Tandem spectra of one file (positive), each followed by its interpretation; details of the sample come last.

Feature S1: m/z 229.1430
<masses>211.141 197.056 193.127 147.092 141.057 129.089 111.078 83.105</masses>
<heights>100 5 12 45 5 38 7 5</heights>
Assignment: Best ion formula, uncertain: C12H21O4+. A better scan would help confirm this. Some main peaks are unassigned, so the spectrum may be mixed. It comes off at 1149 s.

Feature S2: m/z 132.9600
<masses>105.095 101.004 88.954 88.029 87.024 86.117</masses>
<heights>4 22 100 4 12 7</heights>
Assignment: Likely inorganic or metal-containing ion. A better scan would help confirm this. Estimated probability 0.78. It comes off at 1150 s.

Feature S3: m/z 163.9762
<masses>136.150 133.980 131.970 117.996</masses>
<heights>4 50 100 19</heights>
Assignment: Likely inorganic or metal-containing ion. A better scan would help confirm this. Estimated probability 0.69. It comes off at 1153 s.

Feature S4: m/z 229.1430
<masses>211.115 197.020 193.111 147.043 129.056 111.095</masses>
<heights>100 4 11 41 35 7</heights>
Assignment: Best ion formula, uncertain: C12H21O4+. A better scan would help confirm this. Some main peaks are unassigned, so the spectrum may be mixed. It comes off at 1151 s.

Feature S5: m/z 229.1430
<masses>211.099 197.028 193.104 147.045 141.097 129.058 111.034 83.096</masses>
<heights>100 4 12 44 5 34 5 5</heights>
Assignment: Best ion formula, uncertain: C12H21O4+. A better scan would help confirm this. Some main peaks are unassigned, so the spectrum may be mixed. It comes off at 1150 s.

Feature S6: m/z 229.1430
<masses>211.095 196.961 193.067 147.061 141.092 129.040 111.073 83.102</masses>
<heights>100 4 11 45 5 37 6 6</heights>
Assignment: Composition C12H21O4+; not identified further. A better scan would help confirm this. Some main peaks are unassigned, so the spectrum may be mixed. It comes off at 1152 s.

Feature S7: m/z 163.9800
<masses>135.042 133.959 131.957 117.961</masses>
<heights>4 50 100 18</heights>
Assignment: Likely inorganic or metal-containing ion. A better scan would help confirm this. Estimated probability 0.78. It comes off at 1152 s.

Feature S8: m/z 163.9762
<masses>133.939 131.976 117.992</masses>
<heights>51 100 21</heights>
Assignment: Likely inorganic or metal-containing ion. A better scan would help confirm this. Estimated probability 0.68. It comes off at 1151 s.

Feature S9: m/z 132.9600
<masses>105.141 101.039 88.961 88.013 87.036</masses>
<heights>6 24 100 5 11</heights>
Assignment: Likely inorganic or metal-containing ion. A better scan would help confirm this. Estimated probability 0.78. It comes off at 1148 s.

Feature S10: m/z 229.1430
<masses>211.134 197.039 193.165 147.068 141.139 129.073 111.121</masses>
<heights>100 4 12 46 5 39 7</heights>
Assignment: Best ion formula, uncertain: C12H21O4+. A better scan would help confirm this. Estimated probability 0.88. It comes off at 1153 s.
Assigned peaks: 211.134: C12H19O3+ loss of H2O

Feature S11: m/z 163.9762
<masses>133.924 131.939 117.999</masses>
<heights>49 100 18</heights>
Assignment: Likely inorganic or metal-containing ion. A better scan would help confirm this. Estimated probability 0.74. It comes off at 1150 s.

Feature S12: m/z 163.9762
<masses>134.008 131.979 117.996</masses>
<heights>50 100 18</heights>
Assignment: Likely inorganic or metal-containing ion. A better scan would help confirm this. Estimated probability 0.72. It comes off at 1149 s.

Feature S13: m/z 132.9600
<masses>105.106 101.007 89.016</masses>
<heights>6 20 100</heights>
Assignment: Likely inorganic or metal-containing ion. A better scan would help confirm this. Estimated probability 0.78. It comes off at 1152 s.

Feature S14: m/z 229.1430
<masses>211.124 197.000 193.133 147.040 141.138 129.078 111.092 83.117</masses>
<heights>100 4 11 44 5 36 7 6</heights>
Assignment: Composition C12H21O4+; not identified further. A better scan would help confirm this. Some main peaks are unassigned, so the spectrum may be mixed. It comes off at 1148 s.

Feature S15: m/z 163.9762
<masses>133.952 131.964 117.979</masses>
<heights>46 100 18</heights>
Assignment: Likely iron adduct ion: FeC3H8O4+. A better scan would help confirm this. Estimated probability 0.85. It comes off at 1148 s.

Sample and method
Organism: Homo sapiens
MS platform: LTQ Orbitrap Velos (Thermo Scientific)
Material: maternal plasma
Study: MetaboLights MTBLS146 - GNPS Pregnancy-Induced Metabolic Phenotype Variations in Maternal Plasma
